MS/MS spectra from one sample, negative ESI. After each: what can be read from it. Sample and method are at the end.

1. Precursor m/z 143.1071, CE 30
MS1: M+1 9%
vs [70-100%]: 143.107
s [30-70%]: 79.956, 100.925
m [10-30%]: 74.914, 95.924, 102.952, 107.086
Likely inorganic or metal-containing ion. This scan alone may not settle the call. Retention 9.9 min.

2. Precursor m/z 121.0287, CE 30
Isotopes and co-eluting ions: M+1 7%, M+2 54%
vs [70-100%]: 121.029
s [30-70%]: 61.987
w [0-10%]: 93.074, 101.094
Ion formula probably C7H5O2-. May be an in-source fragment. Retention 9.9 min.

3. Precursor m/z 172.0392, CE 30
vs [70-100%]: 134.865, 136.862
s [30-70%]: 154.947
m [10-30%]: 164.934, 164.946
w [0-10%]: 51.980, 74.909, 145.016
Likely inorganic or metal-containing ion. The spectrum may be mixed. Retention 9.9 min.

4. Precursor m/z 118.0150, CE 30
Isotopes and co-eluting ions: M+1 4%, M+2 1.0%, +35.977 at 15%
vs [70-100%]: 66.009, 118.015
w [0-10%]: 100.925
Ion formula probably C3H4NO4-. This scan alone may not settle the call. Retention 9.9 min.

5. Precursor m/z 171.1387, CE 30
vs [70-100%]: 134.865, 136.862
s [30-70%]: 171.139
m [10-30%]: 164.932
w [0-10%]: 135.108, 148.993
Ion formula probably C10H19O2-. This scan alone may not settle the call. Some main peaks are unassigned, so the spectrum may be mixed. The spectrum may be mixed. Retention 10.0 min.

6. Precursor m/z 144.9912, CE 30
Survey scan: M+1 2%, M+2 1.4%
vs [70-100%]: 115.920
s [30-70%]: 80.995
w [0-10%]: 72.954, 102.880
Ion formula probably C3HF4O2-. This scan alone may not settle the call. Some main peaks are unassigned, so the spectrum may be mixed. Retention 10.0 min.

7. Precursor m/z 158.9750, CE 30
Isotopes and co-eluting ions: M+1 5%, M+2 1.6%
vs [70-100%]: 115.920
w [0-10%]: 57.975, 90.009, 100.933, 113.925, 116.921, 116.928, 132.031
Likely inorganic or metal-containing ion. Retention 10.0 min.

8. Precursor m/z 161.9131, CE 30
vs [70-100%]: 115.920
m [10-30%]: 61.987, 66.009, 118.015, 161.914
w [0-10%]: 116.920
Likely inorganic or metal-containing ion. Retention 10.0 min.

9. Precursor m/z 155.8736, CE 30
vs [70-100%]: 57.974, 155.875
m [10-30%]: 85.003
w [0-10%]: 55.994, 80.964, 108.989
Likely inorganic or metal-containing ion. This scan alone may not settle the call. Retention 10.0 min.

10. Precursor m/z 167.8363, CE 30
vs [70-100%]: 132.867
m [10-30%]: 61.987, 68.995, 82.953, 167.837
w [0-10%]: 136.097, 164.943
Likely inorganic or metal-containing ion. Retention 10.0 min.

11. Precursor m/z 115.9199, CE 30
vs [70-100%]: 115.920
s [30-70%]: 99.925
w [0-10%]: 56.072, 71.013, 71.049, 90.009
Likely inorganic or metal-containing ion. Retention 10.0 min.

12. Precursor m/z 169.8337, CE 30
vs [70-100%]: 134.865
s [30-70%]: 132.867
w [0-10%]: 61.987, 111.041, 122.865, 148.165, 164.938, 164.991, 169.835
Likely inorganic or metal-containing ion. Retention 10.0 min.

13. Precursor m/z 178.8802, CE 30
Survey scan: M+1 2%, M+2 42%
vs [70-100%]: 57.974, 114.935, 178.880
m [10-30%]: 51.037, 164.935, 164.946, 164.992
Likely inorganic or metal-containing ion. This scan alone may not settle the call. Retention 10.0 min.

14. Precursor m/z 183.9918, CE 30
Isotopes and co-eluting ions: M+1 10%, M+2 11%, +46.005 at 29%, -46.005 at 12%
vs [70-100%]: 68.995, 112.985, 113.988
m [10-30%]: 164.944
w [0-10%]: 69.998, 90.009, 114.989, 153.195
Composition C3HF6O2-; not identified further. Class: Organooxygen compounds. The selected precursor is its M+1 isotope peak. Retention 10.0 min.

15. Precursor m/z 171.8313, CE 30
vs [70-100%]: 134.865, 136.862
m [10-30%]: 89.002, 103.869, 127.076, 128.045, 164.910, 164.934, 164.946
Likely inorganic or metal-containing ion. The spectrum may be mixed. Retention 10.0 min.

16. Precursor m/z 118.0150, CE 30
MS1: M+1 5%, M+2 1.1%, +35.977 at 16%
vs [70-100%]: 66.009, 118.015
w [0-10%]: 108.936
Composition C3H4NO4-; not identified further. This scan alone may not settle the call. Retention 10.1 min.

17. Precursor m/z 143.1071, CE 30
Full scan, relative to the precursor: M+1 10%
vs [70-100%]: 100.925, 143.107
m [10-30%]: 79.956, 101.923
Likely inorganic or metal-containing ion. This scan alone may not settle the call. Retention 10.1 min.

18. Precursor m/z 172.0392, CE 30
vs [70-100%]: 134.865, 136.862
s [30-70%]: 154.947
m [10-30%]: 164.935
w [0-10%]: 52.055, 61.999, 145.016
Likely inorganic or metal-containing ion. The spectrum may be mixed. Retention 10.1 min.

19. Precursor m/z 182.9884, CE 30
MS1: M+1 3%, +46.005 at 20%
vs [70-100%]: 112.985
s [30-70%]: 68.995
Ion formula probably C3HF6O2-. Retention 10.1 min.
Assigned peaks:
112.985: C2F3O2- (CHF3 lost)
68.995: CF3-

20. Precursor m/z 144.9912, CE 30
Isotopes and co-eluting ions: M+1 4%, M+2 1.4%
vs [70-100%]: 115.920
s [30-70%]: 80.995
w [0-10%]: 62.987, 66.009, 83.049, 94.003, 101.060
Ion formula probably C3HF4O2-. Some main peaks are unassigned, so the spectrum may be mixed. Retention 10.1 min.

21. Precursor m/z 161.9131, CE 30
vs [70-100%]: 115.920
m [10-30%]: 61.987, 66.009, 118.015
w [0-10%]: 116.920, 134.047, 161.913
Likely inorganic or metal-containing ion. Retention 10.1 min.

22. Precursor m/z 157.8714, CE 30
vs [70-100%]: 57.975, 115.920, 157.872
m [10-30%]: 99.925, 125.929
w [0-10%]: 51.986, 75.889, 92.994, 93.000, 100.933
Likely inorganic or metal-containing ion. The spectrum may be mixed. Retention 10.1 min.

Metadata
Organism: Homo sapiens
Acquired on: Thermo Q Exactive Orbitrap
Run details: strain: T24 bladder cancer cell line; time: 24 h; method: negative mode, reversed phase; treatment: normoxia (control); material: cultured cells; chromatography: Reversed phase; Acquity UPLC HSS T3 (150 x 2.1mm,1.8um)
Dataset: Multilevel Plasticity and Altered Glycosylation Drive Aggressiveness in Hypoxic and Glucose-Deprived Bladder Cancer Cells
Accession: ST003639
